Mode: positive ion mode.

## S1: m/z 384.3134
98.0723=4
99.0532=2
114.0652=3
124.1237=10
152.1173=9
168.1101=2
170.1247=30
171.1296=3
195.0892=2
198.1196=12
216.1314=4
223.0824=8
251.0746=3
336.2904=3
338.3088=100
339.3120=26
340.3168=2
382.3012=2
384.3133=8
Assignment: Ion formula C22H42NO4+; adduct and structure open. This scan alone may not settle the call. Observed at 419 s.
Peak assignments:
338.3088 = C21H40NO2+ (CH2O2 lost)
384.3133 = C22H42NO4+ (precursor)

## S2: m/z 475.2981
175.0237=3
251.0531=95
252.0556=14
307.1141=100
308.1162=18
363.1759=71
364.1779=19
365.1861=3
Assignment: [M+H]+ of C28H43O4P; best candidate, uncertain: bis(2,4-ditert-butylphenyl) hydrogen phosphate, CC(C)(C)c1ccc(OP(=O)(O)Oc2ccc(C(C)(C)C)cc2C(C)(C)C)c(C(C)(C)C)c1. Class: Organic phosphoric acids and derivatives. This scan alone may not settle the call. Observed at 536 s.
Peak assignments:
307.1141 = C16H20O4P+
363.1759 = C20H28O4P+
Chance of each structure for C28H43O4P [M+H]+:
bis(2,4-ditert-butylphenyl) hydrogen phosphate, CC(C)(C)c1ccc(OP(=O)(O)Oc2ccc(C(C)(C)C)cc2C(C)(C)C)c(C(C)(C)C)c1: 0.53
something else: 0.47

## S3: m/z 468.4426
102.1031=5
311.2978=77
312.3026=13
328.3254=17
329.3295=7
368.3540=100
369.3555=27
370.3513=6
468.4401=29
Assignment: Tentatively CCCCCCCCCCCCCCCCCC(=O)OCCN1C(C)(C)CC(O)CC1(C)C or a related isomer (C29H57NO3, [M+H]+). Observed at 547 s.
Peak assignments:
311.2978 = C20H39O2+
328.3254 = C20H42NO2+
368.3540 = C23H46NO2+
370.3513 = C26H44N+ (C3H14O3 lost)
468.4401 = C29H58NO3+ (precursor)
Chance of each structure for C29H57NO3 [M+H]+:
CCCCCCCCCCCCCCCCCC(=O)OCCN1C(C)(C)CC(O)CC1(C)C: 0.63
something else: 0.37

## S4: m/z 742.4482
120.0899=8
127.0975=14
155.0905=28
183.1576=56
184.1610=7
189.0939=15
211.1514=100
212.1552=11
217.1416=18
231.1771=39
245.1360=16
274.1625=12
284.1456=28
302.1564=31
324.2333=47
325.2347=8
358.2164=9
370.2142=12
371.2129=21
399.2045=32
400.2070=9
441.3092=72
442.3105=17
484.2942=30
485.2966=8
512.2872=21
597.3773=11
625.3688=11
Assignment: Best ion formula, uncertain: C38H60N7O8+. This scan alone may not settle the call. Observed at 261 s.
Peak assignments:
127.0975 = C5H11N4+
189.0939 = C12H13O2+
217.1416 = C7H17N6O2+
231.1771 = C16H23O+
Chance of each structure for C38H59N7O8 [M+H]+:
CCC(C)C(NC(=O)C(NC(=O)C1CCCN1C(=O)C(Cc1ccccc1)NC(=O)C1CCCN1C(=O)CN)C(C)CC)C(=O)NC(C(=O)O)C(C)C: 0.26
CCC(C)C(NC(=O)C1CCCN1C(=O)C(Cc1ccccc1)NC(=O)C1CCCN1C(=O)CN)C(=O)NC(CC(C)C)C(=O)NC(C(=O)O)C(C)C: 0.08
something else: 0.66

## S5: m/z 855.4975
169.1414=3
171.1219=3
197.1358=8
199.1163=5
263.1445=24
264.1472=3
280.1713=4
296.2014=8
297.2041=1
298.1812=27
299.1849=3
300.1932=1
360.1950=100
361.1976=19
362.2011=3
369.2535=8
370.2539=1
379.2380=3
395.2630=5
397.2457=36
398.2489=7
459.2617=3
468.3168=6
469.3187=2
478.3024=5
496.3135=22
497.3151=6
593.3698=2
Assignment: Ion C43H67N8O10+, likely [M+H]+ of C43H66N8O10; structure open. Observed at 236 s.
Chance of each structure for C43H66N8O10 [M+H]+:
CC(C)C(NC(=O)C(NC(=O)C1CCCN1C(=O)C(N)C(C)O)C(C)C)C(=O)NC(C(=O)N1CCCC1C(=O)N1CCCC1C(=O)NC(Cc1ccccc1)C(=O)O)C(C)C: 0.16
something else: 0.84

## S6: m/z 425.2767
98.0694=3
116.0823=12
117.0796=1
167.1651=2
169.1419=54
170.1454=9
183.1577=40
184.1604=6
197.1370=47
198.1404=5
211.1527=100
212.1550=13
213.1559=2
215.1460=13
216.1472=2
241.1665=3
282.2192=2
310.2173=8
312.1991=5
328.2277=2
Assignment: Ion formula C21H37N4O5+; adduct and structure open. This scan alone may not settle the call. Some main peaks are unassigned, so the spectrum may be mixed. Observed at 180 s.

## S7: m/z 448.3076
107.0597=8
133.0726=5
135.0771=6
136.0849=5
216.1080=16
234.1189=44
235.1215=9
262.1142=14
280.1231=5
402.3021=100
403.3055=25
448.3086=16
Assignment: Best ion formula, uncertain: C26H42NO5+. Observed at 406 s.
Peak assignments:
402.3021 = C25H40NO3+ (CH2O2 lost)
448.3086 = C26H42NO5+ (precursor)

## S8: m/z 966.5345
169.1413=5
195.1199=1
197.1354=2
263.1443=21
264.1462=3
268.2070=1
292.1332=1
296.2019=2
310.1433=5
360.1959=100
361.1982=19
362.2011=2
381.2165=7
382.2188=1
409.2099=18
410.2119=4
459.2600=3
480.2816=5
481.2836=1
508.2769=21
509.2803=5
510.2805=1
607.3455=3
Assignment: Best ion formula, uncertain: C48H72N9O12+. This scan alone may not settle the call. Observed at 255 s.
Peak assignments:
263.1443 = C19H19O+

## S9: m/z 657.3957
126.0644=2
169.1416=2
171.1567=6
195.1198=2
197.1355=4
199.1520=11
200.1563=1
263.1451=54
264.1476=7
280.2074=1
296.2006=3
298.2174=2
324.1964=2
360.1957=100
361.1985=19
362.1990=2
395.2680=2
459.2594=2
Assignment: Likely CC(C)C(N)C(=O)NC(C(=O)NC(C(=O)N1CCCC1C(=O)N1CCCC1C(=O)NC(Cc1ccccc1)C(=O)O)C(C)C)C(C)C or a close isomer (C34H52N6O7, [M+H]+). Observed at 225 s.
Chance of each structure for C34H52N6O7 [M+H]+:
CC(C)C(N)C(=O)NC(C(=O)NC(C(=O)N1CCCC1C(=O)N1CCCC1C(=O)NC(Cc1ccccc1)C(=O)O)C(C)C)C(C)C: 0.76
something else: 0.24

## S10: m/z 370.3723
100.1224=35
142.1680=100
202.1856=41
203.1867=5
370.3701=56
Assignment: Ion formula C23H48NO2+; adduct and structure open. This scan alone may not settle the call. Some main peaks are unassigned, so the spectrum may be mixed. Observed at 495 s.

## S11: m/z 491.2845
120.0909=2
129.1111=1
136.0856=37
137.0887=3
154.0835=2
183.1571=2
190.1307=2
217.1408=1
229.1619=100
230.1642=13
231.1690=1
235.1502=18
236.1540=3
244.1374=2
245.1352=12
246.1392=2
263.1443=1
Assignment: Best ion formula, uncertain: C25H39N4O6+. This scan alone may not settle the call. Observed at 185 s.
Peak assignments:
229.1619 = C16H21O+
235.1502 = C18H19+
245.1352 = C19H17+

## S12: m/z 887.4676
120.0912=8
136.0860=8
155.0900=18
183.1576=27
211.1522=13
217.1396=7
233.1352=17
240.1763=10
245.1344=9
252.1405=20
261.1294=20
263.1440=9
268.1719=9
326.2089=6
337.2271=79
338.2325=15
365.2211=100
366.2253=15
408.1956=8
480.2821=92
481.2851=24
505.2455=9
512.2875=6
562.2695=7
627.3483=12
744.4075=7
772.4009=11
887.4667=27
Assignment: Ion C46H63N8O10+, likely [M+H]+ of C46H62N8O10; structure open. This scan alone may not settle the call. Observed at 242 s.
Peak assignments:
136.0860 = C7H10N3+
217.1396 = C7H17N6O2+
240.1763 = C17H22N+
263.1440 = C19H19O+
887.4667 = C46H63N8O10+ (precursor)
Chance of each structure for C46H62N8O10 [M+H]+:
CCC(C)C(NC(=O)C1CCCN1C(=O)CNC(=O)C1CCCN1C(=O)C(Cc1ccccc1)NC(=O)C1CCCN1C(=O)C(N)Cc1ccc(O)cc1)C(=O)N1CCCC1C(=O)O: 0.29
something else: 0.71

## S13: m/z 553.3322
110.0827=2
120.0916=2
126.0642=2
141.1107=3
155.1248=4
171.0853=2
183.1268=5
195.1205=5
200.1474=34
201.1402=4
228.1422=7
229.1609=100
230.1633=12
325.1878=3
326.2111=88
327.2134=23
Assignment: Tentatively CCC(C)C(NC(=O)C(N)CC(N)=O)C(=O)N1CCCC1C(=O)N1CCCC1C(=O)NC(CC(C)C)C(=O)O or a related isomer (C26H44N6O7, [M+H]+). Observed at 194 s.
Peak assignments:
228.1422 = C15H18NO+
229.1609 = C16H21O+
Chance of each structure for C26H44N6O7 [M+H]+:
CCC(C)C(NC(=O)C(N)CC(N)=O)C(=O)N1CCCC1C(=O)N1CCCC1C(=O)NC(CC(C)C)C(=O)O: 0.08
CC(C)CC(NC(=O)C1CCCN1C(=O)C1CCCN1C(=O)C(NC(=O)C(N)CCC(N)=O)C(C)C)C(=O)O (in silico): 0.07
CCC(C)C(NC(=O)C1CCCN1C(=O)C1CCCN1C(=O)C(NC(=O)C(N)CC(N)=O)C(C)CC)C(=O)O (in silico): 0.04
something else: 0.81

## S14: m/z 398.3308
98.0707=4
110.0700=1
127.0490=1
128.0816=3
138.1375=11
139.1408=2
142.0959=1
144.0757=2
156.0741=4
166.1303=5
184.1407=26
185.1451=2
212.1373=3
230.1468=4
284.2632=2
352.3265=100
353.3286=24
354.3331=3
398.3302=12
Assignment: Best ion formula, uncertain: C23H44NO4+. Observed at 441 s.
Peak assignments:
352.3265 = C22H42NO2+ (CH2O2 lost)
398.3302 = C23H44NO4+ (precursor)

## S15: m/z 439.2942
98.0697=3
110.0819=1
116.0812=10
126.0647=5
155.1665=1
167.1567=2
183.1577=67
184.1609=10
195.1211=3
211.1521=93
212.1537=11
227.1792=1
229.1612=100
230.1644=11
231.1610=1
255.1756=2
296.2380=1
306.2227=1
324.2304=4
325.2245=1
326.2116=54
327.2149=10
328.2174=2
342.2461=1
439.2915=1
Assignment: Ion formula C22H39N4O5+; adduct and structure open. This scan alone may not settle the call. Observed at 193 s.

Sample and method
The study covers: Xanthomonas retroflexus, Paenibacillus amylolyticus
MS platform: microTOF LC
Medium: 50% tryptic soy agar
Extract: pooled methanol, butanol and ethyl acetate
Time: 24 h
Data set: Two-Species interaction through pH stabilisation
Tags: Metabolomics, Bacteria
